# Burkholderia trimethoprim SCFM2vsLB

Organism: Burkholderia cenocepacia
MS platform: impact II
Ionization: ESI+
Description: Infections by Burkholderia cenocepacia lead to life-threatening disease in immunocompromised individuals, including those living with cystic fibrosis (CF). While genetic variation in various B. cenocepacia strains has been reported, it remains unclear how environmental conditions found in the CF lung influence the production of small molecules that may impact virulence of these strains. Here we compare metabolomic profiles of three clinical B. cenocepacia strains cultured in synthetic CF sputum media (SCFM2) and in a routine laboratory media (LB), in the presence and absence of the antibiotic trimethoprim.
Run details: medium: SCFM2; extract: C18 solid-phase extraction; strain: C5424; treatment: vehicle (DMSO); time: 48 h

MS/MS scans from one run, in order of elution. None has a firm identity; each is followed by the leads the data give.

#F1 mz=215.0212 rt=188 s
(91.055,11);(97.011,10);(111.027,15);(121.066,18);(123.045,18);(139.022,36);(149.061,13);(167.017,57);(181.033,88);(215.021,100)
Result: Likely formula C9H10O2S2 ([M+H]+, ion C9H11O2S2+). Estimated probability 0.84.
Peaks:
215.021 = C9H11O2S2+ precursor
181.033 = C9H9O2S+ loss of H2S
167.017 = C8H7O2S+ loss of CH4S
149.061 = C9H9O2+ loss of H2S2
139.022 = C7H7OS+ loss of C2H4OS
123.045 = C7H7O2+ loss of C2H4S2
121.066 = C8H9O+ loss of CH2OS2
111.027 = C6H7S+ loss of C3H4O2S
97.011 = C5H5S+ loss of C4H6O2S
91.055 = C7H7+ loss of C2H4O2S2
Possible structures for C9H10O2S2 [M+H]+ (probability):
CSC1=C(SC)C(=O)C(C)=CC1=O 0.15
CSC1=CC(=O)C(C)=C(SC)C1=O (in silico) 0.08
CSC1=CC(=O)C(SC)=C(C)C1=O (in silico) 0.04
something else 0.73

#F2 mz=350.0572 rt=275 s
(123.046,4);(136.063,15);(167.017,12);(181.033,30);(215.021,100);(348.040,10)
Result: Formula: undetermined. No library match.

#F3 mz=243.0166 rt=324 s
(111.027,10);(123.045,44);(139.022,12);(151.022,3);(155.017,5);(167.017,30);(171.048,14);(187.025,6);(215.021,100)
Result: Precursor loses CO to 215.021. Formula candidates: C10H11O3S2+ (score 0.15, explains 100%). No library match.

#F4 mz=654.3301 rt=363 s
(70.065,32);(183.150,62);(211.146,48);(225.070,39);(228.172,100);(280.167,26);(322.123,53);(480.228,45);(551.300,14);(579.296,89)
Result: Precursor loses C2H5NO2 to 579.296. Small ions: 70.065 C4H8N+. Often a marker: 70.065 (proline immonium); isomers are possible. Formula: undetermined. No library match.

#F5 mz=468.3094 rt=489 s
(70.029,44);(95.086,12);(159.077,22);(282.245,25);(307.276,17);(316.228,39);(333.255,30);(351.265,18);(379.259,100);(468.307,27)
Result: Small ions: 95.086 C7H11+, 70.029 C3H4NO+. Formula: undetermined. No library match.

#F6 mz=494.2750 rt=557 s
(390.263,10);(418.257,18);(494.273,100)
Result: Tentative composition C24H41NNaO8+. Estimated probability 0.77.

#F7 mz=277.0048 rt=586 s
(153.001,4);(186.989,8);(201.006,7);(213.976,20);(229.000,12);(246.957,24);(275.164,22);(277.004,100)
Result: Likely formula C10H12O3S3 ([M+H]+, ion C10H13O3S3+). Estimated probability 0.90.
Peaks:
277.004 = C10H13O3S3+ precursor
246.957 = C8H7O3S3+ loss of C2H6
229.000 = C9H9O3S2+ loss of CH4S
186.989 = C7H7O2S2+ loss of C3H6OS
153.001 = C7H5O2S+ loss of C3H8OS2
Possible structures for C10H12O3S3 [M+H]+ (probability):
COC1=C(SC)C(=O)C(SC)=C(SC)C1=O (in silico) 0.22
something else 0.78
